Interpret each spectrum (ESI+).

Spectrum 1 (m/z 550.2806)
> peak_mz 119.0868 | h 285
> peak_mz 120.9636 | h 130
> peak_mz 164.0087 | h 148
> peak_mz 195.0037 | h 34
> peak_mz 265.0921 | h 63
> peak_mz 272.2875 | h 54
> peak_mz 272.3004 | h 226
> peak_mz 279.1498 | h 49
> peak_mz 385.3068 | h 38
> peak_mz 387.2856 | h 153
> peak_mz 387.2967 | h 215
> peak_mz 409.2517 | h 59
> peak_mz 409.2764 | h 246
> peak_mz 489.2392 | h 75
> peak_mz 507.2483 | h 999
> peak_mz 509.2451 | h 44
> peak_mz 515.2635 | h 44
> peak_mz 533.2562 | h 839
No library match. Candidate ion formulas, none certain: C30H40ClF3N3O+, score 0.14. Observed at 82 s.

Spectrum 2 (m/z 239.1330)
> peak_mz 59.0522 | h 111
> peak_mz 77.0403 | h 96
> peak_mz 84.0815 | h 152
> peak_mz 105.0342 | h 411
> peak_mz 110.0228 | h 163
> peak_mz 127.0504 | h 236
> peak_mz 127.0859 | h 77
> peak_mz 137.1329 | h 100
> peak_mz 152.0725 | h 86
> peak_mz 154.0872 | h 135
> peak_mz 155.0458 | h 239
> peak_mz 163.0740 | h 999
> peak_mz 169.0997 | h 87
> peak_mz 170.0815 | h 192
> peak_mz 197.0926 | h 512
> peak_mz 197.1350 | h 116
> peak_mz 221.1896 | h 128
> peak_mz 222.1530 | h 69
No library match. No formula scored well. Fragments with one fitting formula: 137.1329 C10H17+, 84.0815 C5H10N+. Observed at 84 s.

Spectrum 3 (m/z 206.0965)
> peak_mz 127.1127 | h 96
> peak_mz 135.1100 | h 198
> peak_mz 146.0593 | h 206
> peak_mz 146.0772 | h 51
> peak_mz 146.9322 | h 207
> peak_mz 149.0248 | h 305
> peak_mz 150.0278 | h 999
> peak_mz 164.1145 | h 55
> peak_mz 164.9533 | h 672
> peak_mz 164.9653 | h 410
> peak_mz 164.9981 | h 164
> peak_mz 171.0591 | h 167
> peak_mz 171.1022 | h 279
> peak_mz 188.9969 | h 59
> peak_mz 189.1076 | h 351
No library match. No formula scored well. Precursor loses H2O + NH3 to 171.0591. Observed at 89 s.

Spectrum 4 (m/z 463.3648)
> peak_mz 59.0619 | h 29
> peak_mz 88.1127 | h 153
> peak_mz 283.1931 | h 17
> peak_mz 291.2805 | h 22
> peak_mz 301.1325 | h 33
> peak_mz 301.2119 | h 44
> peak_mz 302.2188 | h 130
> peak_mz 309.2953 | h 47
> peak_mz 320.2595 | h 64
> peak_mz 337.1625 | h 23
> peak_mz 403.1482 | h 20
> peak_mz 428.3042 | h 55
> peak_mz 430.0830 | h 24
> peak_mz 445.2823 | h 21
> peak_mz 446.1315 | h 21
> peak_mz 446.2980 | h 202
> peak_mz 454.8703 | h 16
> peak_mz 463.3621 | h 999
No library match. No formula scored well. Fragments with one fitting formula: 88.1127 C5H14N+. Observed at 95 s.

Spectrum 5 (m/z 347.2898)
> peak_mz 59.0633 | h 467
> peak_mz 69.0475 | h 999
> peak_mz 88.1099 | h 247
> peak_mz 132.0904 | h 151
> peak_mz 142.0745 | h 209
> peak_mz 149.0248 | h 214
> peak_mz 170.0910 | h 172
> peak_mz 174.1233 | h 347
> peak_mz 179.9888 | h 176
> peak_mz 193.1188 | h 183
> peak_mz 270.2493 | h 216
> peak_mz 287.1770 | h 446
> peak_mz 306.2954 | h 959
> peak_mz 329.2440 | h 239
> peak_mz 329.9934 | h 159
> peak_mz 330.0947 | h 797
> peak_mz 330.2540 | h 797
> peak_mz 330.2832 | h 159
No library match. No formula scored well. Observed at 102 s.

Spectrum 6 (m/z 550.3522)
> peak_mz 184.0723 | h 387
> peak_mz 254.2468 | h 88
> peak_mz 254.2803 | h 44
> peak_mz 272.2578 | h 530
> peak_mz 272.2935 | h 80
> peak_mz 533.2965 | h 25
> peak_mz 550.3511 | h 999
Main product ions: 272.2935 C17H38NO+, 272.2578 C16H34NO2+, 254.2468 C16H32NO+, 184.0723 C5H15NO4P+. Best ion formula, uncertain: C27H53NO8P+. Likely class: Glycerophospholipids. Observed at 106 s.

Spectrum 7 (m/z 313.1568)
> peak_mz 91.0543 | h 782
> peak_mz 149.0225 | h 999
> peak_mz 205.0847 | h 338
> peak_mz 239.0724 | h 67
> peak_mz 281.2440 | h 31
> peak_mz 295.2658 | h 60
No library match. Candidate ion formulas, none certain: C16H26O4P+, score 0.53; C15H25N2O3S+, score 0.12. The first would be C16H25O4P as [M+H]+. Fragments with one fitting formula: 91.0543 C7H7+. Observed at 117 s.

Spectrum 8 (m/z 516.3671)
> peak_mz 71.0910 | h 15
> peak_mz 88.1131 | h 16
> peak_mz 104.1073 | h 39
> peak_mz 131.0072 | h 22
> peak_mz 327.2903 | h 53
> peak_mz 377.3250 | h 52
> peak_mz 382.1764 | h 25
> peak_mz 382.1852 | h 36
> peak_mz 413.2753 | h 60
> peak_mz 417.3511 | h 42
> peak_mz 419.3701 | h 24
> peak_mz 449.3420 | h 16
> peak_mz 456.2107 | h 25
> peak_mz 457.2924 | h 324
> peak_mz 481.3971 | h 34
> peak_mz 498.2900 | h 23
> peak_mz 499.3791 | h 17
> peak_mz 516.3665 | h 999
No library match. No formula scored well. Precursor loses C3H9N to 457.2924. Fragments with one fitting formula: 104.1073 C5H14NO+. Observed at 121 s.

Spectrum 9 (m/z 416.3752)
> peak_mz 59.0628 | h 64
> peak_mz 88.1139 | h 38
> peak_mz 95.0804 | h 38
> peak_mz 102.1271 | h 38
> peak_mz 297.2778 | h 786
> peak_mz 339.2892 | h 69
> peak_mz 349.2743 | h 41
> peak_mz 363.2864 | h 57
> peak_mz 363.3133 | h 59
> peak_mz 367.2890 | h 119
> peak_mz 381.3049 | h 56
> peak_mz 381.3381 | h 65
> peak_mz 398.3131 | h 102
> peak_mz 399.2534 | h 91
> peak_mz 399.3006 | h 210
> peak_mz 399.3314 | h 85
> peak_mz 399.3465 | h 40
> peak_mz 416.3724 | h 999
Assigned ions: 339.2892 C21H39O3+, 297.2778 C19H37O2+. Best ion formula, uncertain: C24H50NO4+. Observed at 125 s.
Structure candidates for C24H46O4 [M+NH4]+, most likely first: Dilauroyl peroxide, CCCCCCCCCCCC(=O)OOC(=O)CCCCCCCCCCC (11%) | none of these (89%)

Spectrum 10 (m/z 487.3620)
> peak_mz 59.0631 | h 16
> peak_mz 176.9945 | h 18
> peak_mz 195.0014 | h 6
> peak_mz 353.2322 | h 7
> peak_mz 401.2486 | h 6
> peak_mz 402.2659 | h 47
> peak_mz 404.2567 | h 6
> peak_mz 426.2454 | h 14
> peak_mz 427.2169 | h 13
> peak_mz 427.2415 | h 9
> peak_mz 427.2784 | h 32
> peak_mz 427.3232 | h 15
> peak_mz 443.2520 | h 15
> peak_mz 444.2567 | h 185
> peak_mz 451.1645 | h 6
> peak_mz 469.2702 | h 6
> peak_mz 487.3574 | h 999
Composition C25H52NaO7+; not identified further. This ion alone may not settle the call. Observed at 131 s.

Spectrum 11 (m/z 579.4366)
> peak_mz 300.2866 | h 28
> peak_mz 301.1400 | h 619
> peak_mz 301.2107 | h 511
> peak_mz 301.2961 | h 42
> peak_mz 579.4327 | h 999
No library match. Candidate ion formulas, none certain: C33H59N2O6+, score 0.30. Observed at 136 s.

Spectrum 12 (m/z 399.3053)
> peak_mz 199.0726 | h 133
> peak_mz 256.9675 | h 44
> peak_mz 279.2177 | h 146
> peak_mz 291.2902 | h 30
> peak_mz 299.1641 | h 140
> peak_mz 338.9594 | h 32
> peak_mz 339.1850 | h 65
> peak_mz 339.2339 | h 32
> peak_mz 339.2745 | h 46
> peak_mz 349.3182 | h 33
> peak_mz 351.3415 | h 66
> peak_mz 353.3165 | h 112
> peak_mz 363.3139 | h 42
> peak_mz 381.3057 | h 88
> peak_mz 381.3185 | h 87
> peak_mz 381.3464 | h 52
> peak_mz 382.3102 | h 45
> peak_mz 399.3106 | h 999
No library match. No formula scored well. Observed at 140 s.

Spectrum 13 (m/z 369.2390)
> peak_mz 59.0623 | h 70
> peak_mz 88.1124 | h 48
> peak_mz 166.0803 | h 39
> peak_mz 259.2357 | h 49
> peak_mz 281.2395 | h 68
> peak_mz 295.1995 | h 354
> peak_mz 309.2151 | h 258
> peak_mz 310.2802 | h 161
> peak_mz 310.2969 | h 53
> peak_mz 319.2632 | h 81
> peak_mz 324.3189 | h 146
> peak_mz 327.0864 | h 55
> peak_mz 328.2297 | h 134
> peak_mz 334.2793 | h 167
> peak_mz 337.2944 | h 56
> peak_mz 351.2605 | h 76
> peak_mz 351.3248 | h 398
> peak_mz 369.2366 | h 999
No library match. No formula scored well. Fragments with one fitting formula: 88.1124 C5H14N+. Observed at 153 s.

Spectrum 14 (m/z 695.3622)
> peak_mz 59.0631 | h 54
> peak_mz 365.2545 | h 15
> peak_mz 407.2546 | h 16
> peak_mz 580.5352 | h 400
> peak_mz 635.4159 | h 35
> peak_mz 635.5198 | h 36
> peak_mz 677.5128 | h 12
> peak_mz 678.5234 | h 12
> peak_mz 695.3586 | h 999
Best ion formula, uncertain: C35H57N2O8P2+. This ion alone may not settle the call. Observed at 156 s.

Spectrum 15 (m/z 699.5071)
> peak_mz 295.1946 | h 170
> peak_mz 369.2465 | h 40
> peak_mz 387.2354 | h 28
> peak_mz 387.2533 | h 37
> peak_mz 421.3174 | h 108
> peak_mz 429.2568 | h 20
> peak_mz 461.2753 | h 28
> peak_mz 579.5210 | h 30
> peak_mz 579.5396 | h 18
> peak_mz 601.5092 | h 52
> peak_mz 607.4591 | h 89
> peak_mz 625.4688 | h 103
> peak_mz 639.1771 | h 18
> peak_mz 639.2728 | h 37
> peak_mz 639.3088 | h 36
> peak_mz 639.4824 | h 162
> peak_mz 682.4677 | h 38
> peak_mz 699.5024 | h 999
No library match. Candidate ion formulas, none certain: C38H72N2O7P+, score 0.11. Precursor loses C2H4O2 to 639.4824. Observed at 158 s.

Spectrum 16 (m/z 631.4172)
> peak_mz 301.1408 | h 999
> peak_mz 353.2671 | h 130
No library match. Candidate ion formulas, none certain: C32H59N2O10+, score 0.08. Observed at 161 s.

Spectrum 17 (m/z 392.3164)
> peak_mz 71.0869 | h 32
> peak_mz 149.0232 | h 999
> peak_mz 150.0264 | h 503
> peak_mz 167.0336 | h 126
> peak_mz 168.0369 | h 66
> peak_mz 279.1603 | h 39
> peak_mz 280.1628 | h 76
Best ion formula, uncertain: C24H42NO3+. This spectrum alone may not be enough to confirm it. Observed at 221 s.

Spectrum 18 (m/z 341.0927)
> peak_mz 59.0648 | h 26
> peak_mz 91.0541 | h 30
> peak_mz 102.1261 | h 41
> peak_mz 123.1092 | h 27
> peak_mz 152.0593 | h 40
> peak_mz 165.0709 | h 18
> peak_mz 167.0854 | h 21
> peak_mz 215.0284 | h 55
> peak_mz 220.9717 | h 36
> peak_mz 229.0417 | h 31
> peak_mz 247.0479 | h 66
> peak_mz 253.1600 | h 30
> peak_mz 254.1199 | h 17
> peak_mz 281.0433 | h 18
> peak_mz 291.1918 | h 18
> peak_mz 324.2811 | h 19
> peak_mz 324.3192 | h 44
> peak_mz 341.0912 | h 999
Main product ions: 167.0854 C13H11+, 91.0541 C7H7+. Best ion formula, uncertain: C19H18O4P+. Observed at 259 s.

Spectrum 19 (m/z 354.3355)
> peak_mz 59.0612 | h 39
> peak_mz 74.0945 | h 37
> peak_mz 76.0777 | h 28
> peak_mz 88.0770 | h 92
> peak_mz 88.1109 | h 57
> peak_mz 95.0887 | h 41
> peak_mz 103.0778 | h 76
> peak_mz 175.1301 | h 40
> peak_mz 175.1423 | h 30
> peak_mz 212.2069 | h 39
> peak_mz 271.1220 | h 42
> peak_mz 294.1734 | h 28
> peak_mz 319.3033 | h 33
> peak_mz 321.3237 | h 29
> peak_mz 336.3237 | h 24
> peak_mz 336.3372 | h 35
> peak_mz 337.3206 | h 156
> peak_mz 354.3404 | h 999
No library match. No formula scored well. Precursor loses H2O to 336.3237. Fragments with one fitting formula: 59.0612 C2H7N2+. Observed at 262 s.

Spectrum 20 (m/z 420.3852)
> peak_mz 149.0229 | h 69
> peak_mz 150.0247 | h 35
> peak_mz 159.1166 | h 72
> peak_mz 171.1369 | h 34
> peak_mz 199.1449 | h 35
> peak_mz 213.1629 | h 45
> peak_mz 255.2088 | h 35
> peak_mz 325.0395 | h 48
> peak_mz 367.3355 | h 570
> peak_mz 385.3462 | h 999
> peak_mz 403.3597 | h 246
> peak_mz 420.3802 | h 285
Best ion formula, uncertain: C27H50NO2+. This ion alone may not settle the call. Observed at 267 s.

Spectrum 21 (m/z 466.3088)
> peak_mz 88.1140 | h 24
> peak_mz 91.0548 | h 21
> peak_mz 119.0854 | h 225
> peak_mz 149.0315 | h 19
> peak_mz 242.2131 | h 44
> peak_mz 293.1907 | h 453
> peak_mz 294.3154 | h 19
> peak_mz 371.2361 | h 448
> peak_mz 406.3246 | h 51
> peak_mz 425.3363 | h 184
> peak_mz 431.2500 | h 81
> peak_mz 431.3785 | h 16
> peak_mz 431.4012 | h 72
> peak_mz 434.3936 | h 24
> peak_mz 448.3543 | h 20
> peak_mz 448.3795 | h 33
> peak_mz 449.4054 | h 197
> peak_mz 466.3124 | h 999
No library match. Candidate ion formulas, none certain: C26H45NO4P+, score 0.17. Fragments with one fitting formula: 119.0854 C9H11+. Observed at 271 s.

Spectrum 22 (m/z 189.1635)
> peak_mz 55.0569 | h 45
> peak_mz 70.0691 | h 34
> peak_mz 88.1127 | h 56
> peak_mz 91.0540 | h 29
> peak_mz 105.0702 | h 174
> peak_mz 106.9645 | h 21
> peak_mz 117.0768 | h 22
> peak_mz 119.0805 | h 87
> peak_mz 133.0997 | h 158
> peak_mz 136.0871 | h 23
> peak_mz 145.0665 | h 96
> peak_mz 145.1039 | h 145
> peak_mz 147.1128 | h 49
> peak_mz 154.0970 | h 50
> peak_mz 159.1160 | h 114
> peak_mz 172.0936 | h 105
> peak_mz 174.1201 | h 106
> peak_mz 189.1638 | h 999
Fragments: 159.1160 C12H15+, 105.0702 C8H9+, 91.0540 C7H7+. Best ion formula, uncertain: C14H21+. Observed at 279 s.

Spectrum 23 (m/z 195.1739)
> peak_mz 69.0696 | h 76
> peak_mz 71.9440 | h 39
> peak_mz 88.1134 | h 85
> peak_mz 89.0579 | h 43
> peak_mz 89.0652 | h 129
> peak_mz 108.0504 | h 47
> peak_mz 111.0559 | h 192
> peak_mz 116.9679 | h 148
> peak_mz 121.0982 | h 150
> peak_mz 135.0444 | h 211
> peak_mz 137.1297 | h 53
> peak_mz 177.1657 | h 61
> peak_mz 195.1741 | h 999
Best ion formula, uncertain: C13H23O+. This ion alone may not settle the call. Observed at 279 s.

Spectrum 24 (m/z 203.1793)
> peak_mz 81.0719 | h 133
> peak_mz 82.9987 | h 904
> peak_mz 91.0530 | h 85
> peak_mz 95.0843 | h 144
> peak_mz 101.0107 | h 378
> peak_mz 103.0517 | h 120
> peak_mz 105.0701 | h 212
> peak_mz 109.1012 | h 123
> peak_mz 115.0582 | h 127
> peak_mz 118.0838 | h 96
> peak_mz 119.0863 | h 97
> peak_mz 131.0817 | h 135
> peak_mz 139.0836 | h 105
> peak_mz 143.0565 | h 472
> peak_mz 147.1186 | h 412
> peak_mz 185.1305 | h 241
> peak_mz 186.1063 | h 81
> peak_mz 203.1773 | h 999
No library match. No formula scored well. Fragments with one fitting formula: 119.0863 C9H11+, 109.1012 C8H13+, 105.0701 C8H9+. Observed at 279 s.

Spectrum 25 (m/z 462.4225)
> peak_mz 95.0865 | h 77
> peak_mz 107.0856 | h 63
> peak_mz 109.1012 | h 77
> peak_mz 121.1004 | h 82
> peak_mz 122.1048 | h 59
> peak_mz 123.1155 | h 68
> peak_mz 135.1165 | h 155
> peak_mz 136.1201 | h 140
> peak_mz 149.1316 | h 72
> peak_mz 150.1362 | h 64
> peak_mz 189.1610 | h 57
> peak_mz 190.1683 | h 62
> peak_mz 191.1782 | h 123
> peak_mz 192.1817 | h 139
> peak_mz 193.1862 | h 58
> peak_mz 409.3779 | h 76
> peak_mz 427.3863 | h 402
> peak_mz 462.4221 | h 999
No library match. No formula scored well. Precursor loses H2O + NH3 to 427.3863. Fragments with one fitting formula: 149.1316 C11H17+, 135.1165 C10H15+, 121.1004 C9H13+, 109.1012 C8H13+, 107.0856 C8H11+. Observed at 280 s.

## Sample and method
Sample origin: Mus musculus
Material: macrophages
Genotype: RAGE knockout
Treatment: palmitate + oleate
Method: QTOF positive mode
Title: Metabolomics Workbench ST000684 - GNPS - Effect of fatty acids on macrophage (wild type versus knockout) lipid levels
